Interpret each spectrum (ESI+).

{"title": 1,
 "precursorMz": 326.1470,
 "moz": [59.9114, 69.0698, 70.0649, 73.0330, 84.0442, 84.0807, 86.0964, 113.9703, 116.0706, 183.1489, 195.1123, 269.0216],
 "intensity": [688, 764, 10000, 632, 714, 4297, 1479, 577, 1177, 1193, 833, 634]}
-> C13H25KN3O4+; most likely C13H25N3O4 as [M+K]+. No structure assigned. This ion alone may not settle the call. (p = 0.79). It comes off at 298 s. CE 50.
Peak assignments: 69.0698 = C5H9+; 70.0649 = C4H8N+; 84.0442 = C4H6NO+; 84.0807 = C5H10N+; 86.0964 = C5H12N+; 116.0706 = C5H10NO2+; 183.1489 = C10H19N2O+; 195.1123 = C10H15N2O2+

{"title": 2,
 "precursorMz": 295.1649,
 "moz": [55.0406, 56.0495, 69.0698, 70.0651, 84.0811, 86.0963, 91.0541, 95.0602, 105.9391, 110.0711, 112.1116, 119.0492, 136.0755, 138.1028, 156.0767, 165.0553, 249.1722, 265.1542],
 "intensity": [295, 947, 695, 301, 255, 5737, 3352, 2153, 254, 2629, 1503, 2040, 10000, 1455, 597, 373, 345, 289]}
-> [M+H]+ of C15H22N2O4; probably H-Leu-Tyr-OH, CC(C)CC(N)C(=O)NC(Cc1ccc(O)cc1)C(=O)O or a near isomer. Class: Carboxylic acids and derivatives. (p = 0.89). It comes off at 298 s. CE 50.
Peak assignments: 56.0495 = C3H6N+; 69.0698 = C5H9+; 86.0963 = C5H12N+; 91.0541 = C7H7+; 95.0602 = C5H7N2+; 112.1116 = C7H14N+; 119.0492 = C8H7O+; 136.0755 = C8H10NO+
Ranked candidates for C15H22N2O4 [M+H]+: H-Leu-Tyr-OH, CC(C)CC(N)C(=O)NC(Cc1ccc(O)cc1)C(=O)O: 0.29; Ile-Tyr, CCC(C)C(N)C(=O)NC(Cc1ccc(O)cc1)C(=O)O: 0.14; not listed: 0.57

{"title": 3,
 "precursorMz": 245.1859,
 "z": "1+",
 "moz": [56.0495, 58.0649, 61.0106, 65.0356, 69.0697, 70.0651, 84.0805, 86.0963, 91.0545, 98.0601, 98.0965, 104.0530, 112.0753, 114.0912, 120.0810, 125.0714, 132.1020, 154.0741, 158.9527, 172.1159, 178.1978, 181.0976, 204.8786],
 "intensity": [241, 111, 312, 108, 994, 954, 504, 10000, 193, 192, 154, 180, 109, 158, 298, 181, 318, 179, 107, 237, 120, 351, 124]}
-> [M+H]+ of C12H24N2O3; a weak lead is H-Leu-Ile-OH, CCC(C)C(NC(=O)C(N)CC(C)C)C(=O)O or something close to it. Class: Carboxylic acids and derivatives. (p = 0.56). It comes off at 299 s. CE 50.
Peak assignments: 69.0697 = C5H9+; 70.0651 = C4H8N+; 84.0805 = C5H10N+; 86.0963 = C5H12N+

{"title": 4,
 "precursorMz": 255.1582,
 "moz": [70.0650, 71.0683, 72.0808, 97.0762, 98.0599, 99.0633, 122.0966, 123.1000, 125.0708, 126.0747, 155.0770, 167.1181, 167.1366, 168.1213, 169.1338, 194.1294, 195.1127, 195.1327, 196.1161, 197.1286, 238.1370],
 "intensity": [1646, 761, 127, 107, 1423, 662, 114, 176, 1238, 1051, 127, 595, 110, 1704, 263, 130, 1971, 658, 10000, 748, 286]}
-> Low-mass fragments fit 70.0650 C4H8N+. Often a marker: 70.0650 (proline immonium); isomers are possible. The spectrum may be mixed. It comes off at 299 s. CE 50.

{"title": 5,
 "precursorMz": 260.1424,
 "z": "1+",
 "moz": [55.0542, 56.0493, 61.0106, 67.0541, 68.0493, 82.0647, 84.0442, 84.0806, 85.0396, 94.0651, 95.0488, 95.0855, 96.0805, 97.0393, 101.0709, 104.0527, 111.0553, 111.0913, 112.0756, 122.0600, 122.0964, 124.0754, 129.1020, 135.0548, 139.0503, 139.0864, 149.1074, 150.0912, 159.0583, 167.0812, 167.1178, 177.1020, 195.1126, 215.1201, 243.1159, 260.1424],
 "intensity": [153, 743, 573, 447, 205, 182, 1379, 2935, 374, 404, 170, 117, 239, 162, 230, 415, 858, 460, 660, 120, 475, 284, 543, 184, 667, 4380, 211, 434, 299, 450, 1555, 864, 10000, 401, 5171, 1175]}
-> C11H22N3O2S+; most likely C11H21N3O2S as [M+H]+. No structure assigned. (p = 0.87). It comes off at 300 s. CE 50.
Peak assignments: 56.0493 = C3H6N+; 61.0106 = C2H5S+; 67.0541 = C5H7+; 84.0442 = C4H6NO+; 84.0806 = C5H10N+; 94.0651 = C6H8N+; 104.0527 = C4H10NS+; 111.0553 = C5H7N2O+; 111.0913 = C6H11N2+; 112.0756 = C6H10NO+; 122.0964 = C8H12N+; 129.1020 = C6H13N2O+; 139.0503 = C6H7N2O2+; 139.0864 = C7H11N2O+; 150.0912 = C9H12NO+; 167.0812 = C8H11N2O2+ loss of C3H11NS; 167.1178 = C9H15N2O+ loss of C2H7NOS; 177.1020 = C10H13N2O+ loss of CH9NOS; 195.1126 = C10H15N2O2+ loss of CH7NS; 215.1201 = C10H19N2OS+ loss of CH3NO; 243.1159 = C11H19N2O2S+ loss of NH3; 260.1424 = C11H22N3O2S+ precursor

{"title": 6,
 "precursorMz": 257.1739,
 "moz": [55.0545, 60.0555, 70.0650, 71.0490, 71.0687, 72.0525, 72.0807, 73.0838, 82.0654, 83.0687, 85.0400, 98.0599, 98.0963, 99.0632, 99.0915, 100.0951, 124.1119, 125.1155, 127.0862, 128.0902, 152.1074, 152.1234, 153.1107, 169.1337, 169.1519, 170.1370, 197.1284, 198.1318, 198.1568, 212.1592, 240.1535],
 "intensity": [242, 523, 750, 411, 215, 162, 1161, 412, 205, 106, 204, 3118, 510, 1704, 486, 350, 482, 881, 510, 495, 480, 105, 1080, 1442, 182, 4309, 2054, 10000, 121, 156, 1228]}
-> Low-mass fragments fit 98.0963 C6H12N+, 72.0807 C4H10N+, 70.0650 C4H8N+. The spectrum may be mixed. It comes off at 300 s. CE 50.

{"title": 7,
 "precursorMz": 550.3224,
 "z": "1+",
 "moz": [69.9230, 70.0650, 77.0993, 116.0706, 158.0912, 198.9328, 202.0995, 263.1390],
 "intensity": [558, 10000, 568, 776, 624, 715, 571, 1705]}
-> Low-mass fragments fit 116.0706 C5H10NO2+, 70.0650 C4H8N+. Often a marker: 70.0650 (proline immonium); isomers are possible. It comes off at 300 s. CE 50.

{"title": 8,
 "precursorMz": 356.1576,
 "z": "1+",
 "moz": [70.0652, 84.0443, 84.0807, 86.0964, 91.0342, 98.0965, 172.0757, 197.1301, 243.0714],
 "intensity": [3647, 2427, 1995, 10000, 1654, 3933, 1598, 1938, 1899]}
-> [M+Na]+ of C17H23N3O4; a weak lead is Pro-Phe-Ala, CC(NC(=O)C(Cc1ccccc1)NC(=O)C1CCCN1)C(=O)O or something close to it. This ion alone may not settle the call. (p = 0.63). It comes off at 300 s. CE 50.
Peak assignments: 70.0652 = C4H8N+; 84.0443 = C4H6NO+; 84.0807 = C5H10N+; 86.0964 = C5H12N+; 98.0965 = C6H12N+; 172.0757 = C11H10NO+

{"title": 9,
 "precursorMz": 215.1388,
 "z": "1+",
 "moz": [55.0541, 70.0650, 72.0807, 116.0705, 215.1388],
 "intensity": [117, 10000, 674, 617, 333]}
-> [M+H]+ of C10H18N2O3; probably H-Pro-Val-OH, CC(C)C(NC(=O)C1CCCN1)C(=O)O or a near isomer. Class: Carboxylic acids and derivatives. (p = 0.78). It comes off at 301 s. CE 50.
Peak assignments: 70.0650 = C4H8N+; 72.0807 = C4H10N+; 116.0705 = C5H10NO2+ loss of C5H9NO; 215.1388 = C10H19N2O3+ precursor
Ranked candidates for C10H18N2O3 [M+H]+: H-Pro-Val-OH, CC(C)C(NC(=O)C1CCCN1)C(=O)O: 0.78; not listed: 0.22

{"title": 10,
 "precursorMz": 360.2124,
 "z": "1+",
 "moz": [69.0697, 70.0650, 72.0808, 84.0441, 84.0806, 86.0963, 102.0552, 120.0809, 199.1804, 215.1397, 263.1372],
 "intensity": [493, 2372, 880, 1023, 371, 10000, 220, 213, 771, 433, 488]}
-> C16H30N3O6+; most likely C16H29N3O6 as [M+H]+. No structure assigned. (p = 0.95). It comes off at 301 s. CE 50.
Peak assignments: 69.0697 = C5H9+; 70.0650 = C4H8N+; 72.0808 = C4H10N+; 84.0441 = C4H6NO+; 86.0963 = C5H12N+; 199.1804 = C11H23N2O+; 215.1397 = C10H19N2O3+
Ranked candidates for C16H29N3O6 [M+H]+: Ile-Ile-Asp, CCC(C)C(N)C(=O)NC(C(=O)NC(CC(=O)O)C(=O)O)C(C)CC: 0.11; Ile-Leu-Asp, CCC(C)C(N)C(=O)NC(CC(C)C)C(=O)NC(CC(=O)O)C(=O)O: 0.09; Leu-Ile-Asp, CCC(C)C(NC(=O)C(N)CC(C)C)C(=O)NC(CC(=O)O)C(=O)O: 0.08; Leu-Leu-Asp, CC(C)CC(N)C(=O)NC(CC(C)C)C(=O)NC(CC(=O)O)C(=O)O: 0.06; not listed: 0.66

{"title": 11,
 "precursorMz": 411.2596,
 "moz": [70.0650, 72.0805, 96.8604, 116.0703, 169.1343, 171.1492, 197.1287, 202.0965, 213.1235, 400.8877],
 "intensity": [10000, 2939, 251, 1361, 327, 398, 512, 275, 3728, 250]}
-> [M+H]+ of C20H34N4O5; a weak lead is CC(C)C(N)C(=O)NC(C(=O)N1CCCC1C(=O)N1CCCC1C(=O)O)C(C)C or something close to it. Class: Polypeptides. (p = 0.55). It comes off at 301 s. CE 50.
Peak assignments: 70.0650 = C4H8N+; 72.0805 = C4H10N+; 116.0703 = C5H10NO2+; 197.1287 = C10H17N2O2+; 213.1235 = C10H17N2O3+
Ranked candidates for C20H34N4O5 [M+H]+: CC(C)C(N)C(=O)NC(C(=O)N1CCCC1C(=O)N1CCCC1C(=O)O)C(C)C: 0.55; not listed: 0.45

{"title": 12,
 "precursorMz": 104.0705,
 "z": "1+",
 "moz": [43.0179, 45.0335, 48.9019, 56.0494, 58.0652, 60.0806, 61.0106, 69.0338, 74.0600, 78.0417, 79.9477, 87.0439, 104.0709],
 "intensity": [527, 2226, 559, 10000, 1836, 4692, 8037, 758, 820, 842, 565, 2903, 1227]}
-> C4H10NO2+; most likely C4H9NO2 as [M+H]+. No structure assigned. (p = 0.83). It comes off at 301 s. CE 50.
Peak assignments: 43.0179 = C2H3O+ loss of C2H7NO; 45.0335 = C2H5O+ loss of C2H5NO; 56.0494 = C3H6N+ loss of CH4O2; 58.0652 = C3H8N+ loss of CH2O2; 60.0806 = C3H10N+ loss of CO2; 69.0338 = C4H5O+ loss of H2O + NH3; 74.0600 = C3H8NO+ loss of CH2O; 87.0439 = C4H7O2+ loss of NH3; 104.0709 = C4H10NO2+ precursor
Ranked candidates for C4H9NO2 [M+H]+: (3-aminooxetan-3-yl)methanol, NC1(CO)COC1: 0.11; not listed: 0.89

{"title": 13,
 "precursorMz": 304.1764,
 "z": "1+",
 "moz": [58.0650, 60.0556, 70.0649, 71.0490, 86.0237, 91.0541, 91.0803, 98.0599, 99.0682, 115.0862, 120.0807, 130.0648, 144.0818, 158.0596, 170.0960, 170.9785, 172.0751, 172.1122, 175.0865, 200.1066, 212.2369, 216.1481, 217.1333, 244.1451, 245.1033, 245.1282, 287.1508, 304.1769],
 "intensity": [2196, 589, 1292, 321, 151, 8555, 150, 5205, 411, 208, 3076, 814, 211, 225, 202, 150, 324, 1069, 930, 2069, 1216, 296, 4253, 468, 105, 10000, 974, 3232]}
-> [M+H]+ of C15H21N5O2; probably N=C(N)NCCCC1NC(=O)C(Cc2ccccc2)NC1=O or a near isomer. Class: Carboxylic acids and derivatives. (p = 0.77). It comes off at 302 s. CE 50.
Peak assignments: 58.0650 = C3H8N+; 70.0649 = C4H8N+; 91.0541 = C7H7+; 98.0599 = C5H8NO+; 120.0807 = C8H10N+; 130.0648 = C9H8N+; 172.1122 = C12H14N+; 175.0865 = C10H11N2O+; 200.1066 = C13H14NO+; 217.1333 = C13H17N2O+ loss of C2H5N3O; 244.1451 = C14H18N3O+ loss of CH4N2O; 245.1282 = C14H17N2O2+ loss of CH5N3; 287.1508 = C15H19N4O2+ loss of NH3; 304.1769 = C15H22N5O2+ precursor
Ranked candidates for C15H21N5O2 [M+H]+: N=C(N)NCCCC1NC(=O)C(Cc2ccccc2)NC1=O: 0.77; not listed: 0.23

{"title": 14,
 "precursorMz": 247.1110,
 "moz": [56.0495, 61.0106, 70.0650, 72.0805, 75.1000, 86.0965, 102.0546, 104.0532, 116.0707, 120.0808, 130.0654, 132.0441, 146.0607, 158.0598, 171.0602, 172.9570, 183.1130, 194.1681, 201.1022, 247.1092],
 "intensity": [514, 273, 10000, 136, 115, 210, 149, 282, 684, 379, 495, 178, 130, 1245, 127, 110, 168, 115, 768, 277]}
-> [M+H]+ of C10H18N2O3S; probably Methionylproline, CSCCC(N)C(=O)N1CCCC1C(=O)O or a near isomer. Class: Carboxylic acids and derivatives. (p = 0.72). It comes off at 302 s. CE 50.
Peak assignments: 56.0495 = C3H6N+; 70.0650 = C4H8N+; 116.0707 = C5H10NO2+; 130.0654 = C9H8N+; 247.1092 = C10H19N2O3S+ precursor
Ranked candidates for C10H18N2O3S [M+H]+: Methionylproline, CSCCC(N)C(=O)N1CCCC1C(=O)O: 0.72; Prolyl-Methionine, CSCCC(NC(=O)C1CCCN1)C(=O)O: 0.04; not listed: 0.24

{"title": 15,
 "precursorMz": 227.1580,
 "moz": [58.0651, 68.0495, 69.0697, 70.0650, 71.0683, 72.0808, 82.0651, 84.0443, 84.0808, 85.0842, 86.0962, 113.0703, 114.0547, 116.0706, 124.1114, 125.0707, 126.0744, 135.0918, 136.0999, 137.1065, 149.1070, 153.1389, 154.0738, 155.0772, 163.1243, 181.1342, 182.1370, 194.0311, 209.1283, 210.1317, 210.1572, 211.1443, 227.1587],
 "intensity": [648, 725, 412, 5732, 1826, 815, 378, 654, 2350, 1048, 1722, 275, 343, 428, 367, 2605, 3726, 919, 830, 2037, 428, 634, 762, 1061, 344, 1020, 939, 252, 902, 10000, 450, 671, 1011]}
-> Ion formula C11H20N3O2+; adduct and structure open. The selected precursor is its M+1 isotope peak. It comes off at 302 s. CE 50.

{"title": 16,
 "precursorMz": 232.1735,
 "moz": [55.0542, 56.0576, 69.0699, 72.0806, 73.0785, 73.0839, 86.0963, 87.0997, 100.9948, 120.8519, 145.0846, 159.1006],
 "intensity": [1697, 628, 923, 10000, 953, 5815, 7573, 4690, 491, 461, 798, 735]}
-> [M+H]+ of C11H22N2O3; a weak lead is ValylIsoleucine, CCC(C)C(NC(=O)C(N)C(C)C)C(=O)O or something close to it. Class: Carboxylic acids and derivatives. The selected precursor is its M+1 isotope peak. (p = 0.51). It comes off at 302 s. CE 50.

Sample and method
Mass spectrometer: Thermo Orbitrap Exploris 240
Run type: pooled QC
Sample metadata: material: Bacterial cells
Data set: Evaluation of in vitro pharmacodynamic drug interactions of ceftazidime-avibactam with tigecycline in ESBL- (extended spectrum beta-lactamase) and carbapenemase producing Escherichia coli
